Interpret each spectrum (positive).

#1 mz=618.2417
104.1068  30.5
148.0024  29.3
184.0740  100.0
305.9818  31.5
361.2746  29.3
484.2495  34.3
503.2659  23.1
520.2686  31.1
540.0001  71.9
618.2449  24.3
Neutral losses: H3PO4 to 520.2686. By mass alone: 104.1068 C5H14NO+. Eluted at 400 s.

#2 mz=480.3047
95.0863  13.2 [C7H11+]
98.9851  11.6 [H4O4P+]
104.1077  16.9 [C5H14NO+]
124.9990  12.4 [C2H6O4P+]
135.1172  11.6 [C10H15+]
155.0103  13.0 [C3H8O5P+]
184.0724  23.0
308.2935  33.2 [C20H38NO+]
339.2877  100.0 [C21H39O3+]
340.2946  28.5
The ion is C23H47NO7P+. A better scan would help confirm this. Eluted at 404 s.

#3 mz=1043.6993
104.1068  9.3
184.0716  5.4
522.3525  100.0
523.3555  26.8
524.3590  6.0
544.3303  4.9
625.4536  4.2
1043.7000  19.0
The ion is C52H105N2O14P2+. Some main peaks are unassigned, so the spectrum may be mixed. Eluted at 407 s.

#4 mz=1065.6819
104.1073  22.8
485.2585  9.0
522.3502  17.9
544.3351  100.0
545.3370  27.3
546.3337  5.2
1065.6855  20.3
The ion is C52H104N2NaO14P2+. Some main peaks are unassigned, so the spectrum may be mixed. Eluted at 407 s.

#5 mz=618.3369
86.0984  16.1
146.9828  25.0
184.0725  100.0
395.2707  11.0 [C23H40O3P+]
435.2692  29.1
484.2483  8.6 [C24H39NO7P+]
502.2532  19.0
504.2654  8.3
539.9981  14.3
559.2674  12.3 [C27H44O10P+ loss of C3H9N]
Tentatively the lipid PC 22:4;O2 (C30H52NO10P, [M+H]+). Eluted at 408 s.

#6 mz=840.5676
104.1072  50.4 [C5H14NO+]
120.0786  9.6 [C6H11NNa+]
184.0715  46.7
357.0098  5.9
485.2649  21.2
486.2750  6.4
544.3375  100.0
545.3369  13.1
737.7447  7.1
739.9268  6.7
Tentatively the lipid PC 36:2;O2 (C44H84NO10P, [M+Na]+). This ion alone may not settle the call. Eluted at 409 s.

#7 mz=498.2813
86.0978  7.9 [C5H12N+]
98.9865  7.5
104.1082  22.6 [C5H14NO+]
124.9981  18.0
155.0072  7.9
184.0723  100.0
185.0590  7.9
185.0795  7.5
313.2712  23.1
314.2781  13.5
Ion formula probably C22H45NO9P+. Class: Glycerophospholipids. Eluted at 411 s.
Structure candidates for C22H44NO9P [M+H]+, most likely first: CCCCCCC(=O)OC(COC(=O)CCCCCCO)COP(=O)([O-])OCC[N+](C)(C)C (in silico), p=5%; CCCCCCC(=O)OCC(COP(=O)([O-])OCC[N+](C)(C)C)OC(=O)CCCCCCO (in silico), p=4%; something else, p=91%

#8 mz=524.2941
81.0733  7.5
86.0955  7.6 [C5H12N+]
95.0840  10.3
121.1025  16.3 [C9H13+]
155.0104  8.2 [C3H8O5P+]
184.0719  100.0
339.2889  47.8 [C21H39O3+]
340.2833  10.3 [C20H38NO3+]
350.2679  7.8 [C21H36NO3+]
352.2811  8.0
C24H47NO9P+; most likely C24H46NO9P as [M+H]+. No structure assigned. Eluted at 420 s.

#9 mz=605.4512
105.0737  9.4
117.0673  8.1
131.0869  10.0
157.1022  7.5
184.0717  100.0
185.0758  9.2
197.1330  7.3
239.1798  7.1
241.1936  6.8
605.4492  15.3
By mass alone: 157.1022 C12H13+, 131.0869 C10H11+. Eluted at 425 s.

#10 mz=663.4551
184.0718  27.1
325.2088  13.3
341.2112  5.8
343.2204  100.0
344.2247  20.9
The ion is C40H64NaO6+. A better scan would help confirm this. Some main peaks are unassigned, so the spectrum may be mixed. Eluted at 425 s.

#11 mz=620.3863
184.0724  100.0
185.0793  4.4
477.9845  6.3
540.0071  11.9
Ion formula probably C31H59NO9P+. Eluted at 427 s.

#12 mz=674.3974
184.0725  100.0
197.0813  8.3 [C10H13O4+]
343.2296  8.1
349.2081  9.3
349.2368  9.8 [C21H33O4+]
487.3055  8.1 [C22H48O9P+]
491.3380  30.5 [C29H47O6+]
492.3427  11.2
615.3197  17.2
674.3988  10.0 [C34H61NO10P+ precursor]
Tentatively the lipid PS 28:3 (C34H60NO10P, [M+H]+). Eluted at 428 s.

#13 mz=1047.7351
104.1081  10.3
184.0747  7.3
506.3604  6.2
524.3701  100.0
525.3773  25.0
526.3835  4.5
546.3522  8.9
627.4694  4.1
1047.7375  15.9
The ion is C52H109N2O14P2+. Some main peaks are unassigned, so the spectrum may be mixed. Eluted at 433 s.

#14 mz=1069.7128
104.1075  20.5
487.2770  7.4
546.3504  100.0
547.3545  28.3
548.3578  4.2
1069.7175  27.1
The ion is C52H108N2NaO14P2+. Some main peaks are unassigned, so the spectrum may be mixed. Eluted at 435 s.

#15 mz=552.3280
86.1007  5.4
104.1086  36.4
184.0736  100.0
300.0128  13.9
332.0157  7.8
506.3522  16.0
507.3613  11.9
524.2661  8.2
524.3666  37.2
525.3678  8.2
Ion formula probably C26H51NO9P+. A better scan would help confirm this. Eluted at 435 s.

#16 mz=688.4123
104.1097  14.9
146.9801  9.4
184.0715  100.0
487.2782  21.1 [C23H45NaO7P+]
505.3480  34.0
506.3456  8.8 [C27H49NNaO6+]
546.3549  15.5
547.3572  6.6
629.3393  14.9 [C30H55NaO10P+ loss of C3H9N]
688.4210  15.9 [C33H64NNaO10P+ precursor]
Ion formula probably C33H64NNaO10P+. Eluted at 436 s.

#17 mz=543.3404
104.1071  40.3 [C5H14NO+]
146.9792  8.6
487.2765  100.0 [C20H44N2O9P+ loss of C4H8]
488.2840  6.4
Tentatively the lipid LPS 18:0 (C24H48NO9P, [M+NH4]+). This ion alone may not settle the call. Eluted at 438 s.

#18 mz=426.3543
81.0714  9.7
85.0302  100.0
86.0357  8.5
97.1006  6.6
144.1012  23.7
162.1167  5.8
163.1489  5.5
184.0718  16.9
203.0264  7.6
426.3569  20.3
The ion is C25H48NO4+. A better scan would help confirm this. Some main peaks are unassigned, so the spectrum may be mixed. Eluted at 441 s.

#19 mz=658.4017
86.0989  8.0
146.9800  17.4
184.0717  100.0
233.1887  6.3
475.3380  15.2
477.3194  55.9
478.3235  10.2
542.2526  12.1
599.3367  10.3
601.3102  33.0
Ion formula probably C34H61NO9P+. A better scan would help confirm this. Eluted at 446 s.

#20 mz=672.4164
109.1012  6.8 [C8H13+]
146.9819  17.8 [C2H5NaO4P+]
184.0735  100.0
185.0756  4.9
467.3746  6.8
489.3543  42.4 [C28H50NaO5+]
490.3575  12.6
613.3468  13.6 [C30H55NaO9P+ loss of C3H9N]
614.3489  5.3
672.4213  7.3 [C33H64NNaO9P+ precursor]
Ion formula probably C33H64NNaO9P+. Eluted at 462 s.

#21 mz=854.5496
104.1078  6.6 [C5H14NO+]
184.0724  100.0
185.0779  6.8
217.0844  5.9 [C6H18O6P+]
337.2722  6.2 [C21H37O3+]
462.2213  6.2
673.5008  10.6
693.4857  6.1 [C40H70O7P+]
836.5327  6.0
852.5807  10.9
Ion formula probably C46H81NO11P+. Eluted at 472 s.

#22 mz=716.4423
146.9800  13.3 [C3HNO6+•]
184.0735  100.0
186.0715  5.8
213.0960  5.6 [C7H17O7+]
373.1970  5.7
533.3630  12.9
534.3760  6.8
657.3640  24.0
658.3740  6.4 [C33H57NO10P+ loss of C4H10]
716.4488  7.5 [C37H67NO10P+ precursor]
Ion formula probably C37H67NO10P+. A better scan would help confirm this. Eluted at 475 s.

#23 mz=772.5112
89.0633  13.5
147.1045  10.3 [C10H13N+•]
149.1322  7.0 [C11H17+]
151.1120  7.0 [C10H15O+]
177.1134  9.7
184.0732  100.0
205.1376  9.3
278.2135  6.8 [C17H28NO2+]
341.3004  7.6
359.2184  6.2 [C15H36O7P+]
Tentatively the lipid PS 35:3 (C41H74NO10P, [M+H]+). Eluted at 503 s.

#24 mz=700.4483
146.9810  21.7 [C2H5NaO4P+]
184.0715  40.3
495.3997  8.7
496.4083  8.2
517.3844  100.0
518.3847  30.7 [C29H53NNaO5+]
641.3763  69.7 [C32H59NaO9P+ loss of C3H9N]
642.3796  21.5
643.3858  6.4
700.4498  39.2 [C35H68NNaO9P+ precursor]
C35H68NNaO9P+; most likely C35H68NO9P as [M+Na]+. No structure assigned. Eluted at 505 s.

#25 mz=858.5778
184.0726  100.0
671.4865  4.5 [C34H72O10P+]
675.5098  11.7
676.5212  5.8
677.4797  5.5
795.4819  8.4
799.5087  16.9 [C43H76O11P+ loss of C3H9N]
800.5040  11.7 [C42H75NO11P+ loss of C4H10]
855.5475  7.1
858.5825  32.9 [C46H85NO11P+ precursor]
Ion formula probably C46H85NO11P+. A better scan would help confirm this. Eluted at 505 s.

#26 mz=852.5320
184.0731  100.0
185.0787  7.9
667.4444  13.3
671.4778  7.0
791.4713  8.2
793.4625  20.4 [C43H70O11P+ loss of C3H9N]
795.4855  10.3 [C43H72O11P+ loss of C3H7N]
796.4797  8.7 [C42H71NO11P+ loss of C4H8]
850.5205  12.2
852.5355  18.1 [C46H79NO11P+ precursor]
Ion formula probably C46H79NO11P+. A better scan would help confirm this. Eluted at 505 s.

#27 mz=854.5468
184.0725  100.0
185.0704  6.4
186.0792  6.0
669.4821  5.1
671.4963  7.1
793.4368  6.0
795.4725  9.0
796.4755  5.2 [C42H71NO11P+ loss of C4H10]
799.5090  4.6 [C43H76O11P+ loss of C3H5N]
852.5332  4.9
Ion formula probably C46H81NO11P+. Eluted at 507 s.
Structure candidates for C46H80NO11P [M+H]+, most likely first: PC(18:4(6Z,9Z,12Z,15Z)/PGF1alpha), CCC=CCC=CCC=CCC=CCCCCC(=O)OCC(COP(=O)([O-])OCC[N+](C)(C)C)OC(=O)CCCCCCC1C(O)CC(O)C1C=CC(O)CCCCC, p=7%; CCC=CCC(O)C=CC1C2CC(OO2)C1CC=CCCCC(=O)OC(COC(=O)CCCCCCCC=CCCCCCCCC)COP(=O)([O-])OCC[N+](C)(C)C, p=5%; something else, p=88%

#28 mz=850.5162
86.0950  12.6
133.0820  10.7
155.0143  5.6
184.0740  100.0
669.4474  6.6
791.4782  6.0
793.4448  9.6
794.4581  7.0 [C42H69NO11P+ loss of C4H8]
795.4695  6.6
850.5137  8.9
Ion formula probably C46H77NO11P+. Class: Glycerophospholipids. Eluted at 507 s.

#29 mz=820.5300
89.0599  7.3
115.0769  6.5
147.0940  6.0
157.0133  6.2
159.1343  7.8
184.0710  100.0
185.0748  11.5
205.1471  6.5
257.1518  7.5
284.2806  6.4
Ion formula probably C42H79NO12P+. Eluted at 515 s.

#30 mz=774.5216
115.0757  5.9 [C6H11O2+]
133.0925  4.6
134.0858  6.3
147.0996  10.0
177.1121  14.2
184.0726  100.0
185.0742  5.8
191.1295  4.2 [C9H19O4+]
Likely the lipid PS 35:2 (C41H76NO10P, [M+H]+). Eluted at 516 s.

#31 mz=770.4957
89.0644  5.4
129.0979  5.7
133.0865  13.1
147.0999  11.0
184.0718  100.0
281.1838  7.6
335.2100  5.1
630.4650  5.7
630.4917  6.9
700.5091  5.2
Ion formula probably C41H73NO10P+. A better scan would help confirm this. Eluted at 518 s.

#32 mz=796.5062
89.0599  8.6
133.0876  9.6
146.9777  4.9
147.1005  6.3
159.1351  10.3
184.0721  100.0
185.0769  18.6
257.1333  5.8 [C20H17+]
613.4488  8.4
739.4535  5.7 [C38H69NaO10P+ loss of C3H7N]
Ion formula probably C41H76NNaO10P+. This ion alone may not settle the call. Eluted at 522 s.

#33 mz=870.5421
133.0833  11.9
147.1002  7.7
184.0729  100.0
191.1256  25.9
205.1391  5.9
209.1147  6.9
352.2271  5.7
807.4202  6.6
811.4772  8.0 [C43H72O12P+ loss of C3H9N]
868.5686  5.8
Ion formula probably C46H81NO12P+. Eluted at 525 s.

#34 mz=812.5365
86.0974  6.2 [C5H12N+]
146.9815  5.2 [C2H5NaO4P+]
184.0724  21.7
629.4727  100.0
630.4772  38.1
631.4808  8.7
753.4665  94.0 [C39H71NaO10P+ loss of C3H9N]
754.4696  41.4
755.4727  11.5
812.5399  87.5 [C42H80NNaO10P+ precursor]
Tentatively the lipid PC 34:2;O2 (C42H80NO10P, [M+Na]+). Eluted at 527 s.

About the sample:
Organism or sample type: Mus musculus
Mass spectrometer: maXis 4G
Treatment: vehicle
Extract: methanol-water (7:3)
Material: blood
Data set: Bile acids gavage experiment
Accession: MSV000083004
